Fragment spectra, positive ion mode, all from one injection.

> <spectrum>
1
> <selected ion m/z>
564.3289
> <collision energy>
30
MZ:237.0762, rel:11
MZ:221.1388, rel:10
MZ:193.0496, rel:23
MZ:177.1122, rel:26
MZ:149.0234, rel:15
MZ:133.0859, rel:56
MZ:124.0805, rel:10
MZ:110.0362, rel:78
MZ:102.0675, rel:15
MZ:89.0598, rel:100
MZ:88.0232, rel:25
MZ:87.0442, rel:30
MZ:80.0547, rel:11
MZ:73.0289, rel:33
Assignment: Candidate ion formulas, none certain: C27H51NO9P+ (87% of fragment height). Top candidate: [M+H]+ of C27H50NO9P. If C27H51NO9P+: assigned ions: 237.0762 C12H13O5+, 221.1388 C10H21O5+, 193.0496 C10H9O4+, 177.1122 C8H17O4+, 149.0234 C8H5O3+, 89.0598 C4H9O2+, 87.0442 C4H7O2+, 73.0289 C3H5O2+. The spectrum may be mixed. RT 690 s.

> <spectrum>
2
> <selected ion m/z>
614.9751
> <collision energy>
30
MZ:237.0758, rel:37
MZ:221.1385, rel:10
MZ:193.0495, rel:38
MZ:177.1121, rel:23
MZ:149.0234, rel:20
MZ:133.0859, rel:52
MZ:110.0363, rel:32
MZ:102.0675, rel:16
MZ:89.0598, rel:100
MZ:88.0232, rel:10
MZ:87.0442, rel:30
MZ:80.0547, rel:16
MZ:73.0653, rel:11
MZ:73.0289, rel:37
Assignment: Small ions: 89.0598 C4H9O2+, 87.0442 C4H7O2+, 73.0653 C4H9O+, 73.0289 C3H5O2+. Possible markers: 89.0598 (polyethylene glycol unit). The spectrum may be mixed. RT 693 s.

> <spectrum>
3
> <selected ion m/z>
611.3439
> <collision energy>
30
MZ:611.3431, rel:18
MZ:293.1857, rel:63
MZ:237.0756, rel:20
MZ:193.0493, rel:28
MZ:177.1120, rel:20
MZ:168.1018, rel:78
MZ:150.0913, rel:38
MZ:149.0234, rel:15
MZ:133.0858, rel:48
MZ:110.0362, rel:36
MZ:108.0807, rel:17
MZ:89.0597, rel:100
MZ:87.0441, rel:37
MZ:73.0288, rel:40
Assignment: Small ions: 150.0913 C9H12NO+, 108.0807 C7H10N+, 89.0597 C4H9O2+, 87.0441 C4H7O2+, 73.0288 C3H5O2+. Possible markers: 89.0597 (polyethylene glycol unit). Candidate ion formulas, none certain: C33H47N4O7+ (93% of fragment height). The spectrum may be mixed. RT 687 s.

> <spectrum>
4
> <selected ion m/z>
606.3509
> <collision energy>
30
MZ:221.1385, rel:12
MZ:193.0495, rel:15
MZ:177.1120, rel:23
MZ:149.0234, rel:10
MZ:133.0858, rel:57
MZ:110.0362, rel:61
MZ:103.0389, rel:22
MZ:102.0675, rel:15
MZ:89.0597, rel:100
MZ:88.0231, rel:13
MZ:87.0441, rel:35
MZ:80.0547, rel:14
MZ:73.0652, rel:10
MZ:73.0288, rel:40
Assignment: Small ions: 103.0389 C4H7O3+, 89.0597 C4H9O2+, 87.0441 C4H7O2+, 73.0652 C4H9O+, 73.0288 C3H5O2+. Possible markers: 89.0597 (polyethylene glycol unit). Candidate ion formulas, none certain: C28H53N3O9P+ (88% of fragment height); C29H52NO12+ (88% of fragment height). The spectrum may be mixed. RT 685 s.

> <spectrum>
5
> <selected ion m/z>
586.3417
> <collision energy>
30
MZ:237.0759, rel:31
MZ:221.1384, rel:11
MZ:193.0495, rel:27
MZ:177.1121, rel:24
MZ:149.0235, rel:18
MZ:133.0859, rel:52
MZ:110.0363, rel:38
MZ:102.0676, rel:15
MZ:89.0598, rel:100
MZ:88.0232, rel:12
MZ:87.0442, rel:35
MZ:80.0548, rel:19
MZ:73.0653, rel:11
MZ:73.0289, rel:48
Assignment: Small ions: 89.0598 C4H9O2+, 87.0442 C4H7O2+, 73.0653 C4H9O+, 73.0289 C3H5O2+. Possible markers: 89.0598 (polyethylene glycol unit). Candidate ion formulas, none certain: C26H52NO13+ (85% of fragment height). The spectrum may be mixed. RT 689 s.

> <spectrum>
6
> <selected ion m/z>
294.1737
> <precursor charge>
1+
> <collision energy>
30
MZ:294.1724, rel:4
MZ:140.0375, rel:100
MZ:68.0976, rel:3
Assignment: Tentatively 2-[decanoyl(methyl)amino]ethanesulfonic acid, CCCCCCCCCC(=O)N(C)CCS(=O)(=O)O (C13H27NO4S, [M+H]+). Likely class: Fatty Acyls. Estimated probability 0.57. RT 683 s.
Chance of each structure for C13H27NO4S [M+H]+: 2-[decanoyl(methyl)amino]ethanesulfonic acid, CCCCCCCCCC(=O)N(C)CCS(=O)(=O)O: 57%; not listed: 43%
Peak assignments: 140.0375 C3H10NO3S+ (C10H18O lost); 294.1724 C13H28NO4S+ (precursor)

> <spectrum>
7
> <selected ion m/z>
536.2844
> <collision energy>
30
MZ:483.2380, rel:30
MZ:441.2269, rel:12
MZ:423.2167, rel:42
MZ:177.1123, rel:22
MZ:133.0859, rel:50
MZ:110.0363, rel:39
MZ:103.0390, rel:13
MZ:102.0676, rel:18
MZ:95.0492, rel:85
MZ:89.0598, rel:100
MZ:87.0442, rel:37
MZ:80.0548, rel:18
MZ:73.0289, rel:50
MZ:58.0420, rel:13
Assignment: Ion formula probably C28H42NO9+. Another ion of the same compound would help confirm this. Estimated probability 0.75. RT 682 s.
Peak assignments: 73.0289 C3H5O2+; 87.0442 C4H7O2+; 89.0598 C4H9O2+; 95.0492 C6H7O+; 103.0390 C4H7O3+; 110.0363 C6H6O2+•; 177.1123 C8H17O4+; 423.2167 C26H31O5+ (C2H11NO4 lost); 441.2269 C26H33O6+ (C2H9NO3 lost); 483.2380 C28H35O7+ (2 H2O + NH3 lost)

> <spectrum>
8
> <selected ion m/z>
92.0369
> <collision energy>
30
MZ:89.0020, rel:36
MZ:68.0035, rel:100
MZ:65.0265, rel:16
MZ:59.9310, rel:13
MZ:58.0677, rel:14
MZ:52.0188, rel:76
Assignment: Mass differences fit HCN to 65.0265. Small ions: 52.0188 C3H2N+. RT 691 s.

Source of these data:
Instrument: Thermo Scientific Q Exactive Plus
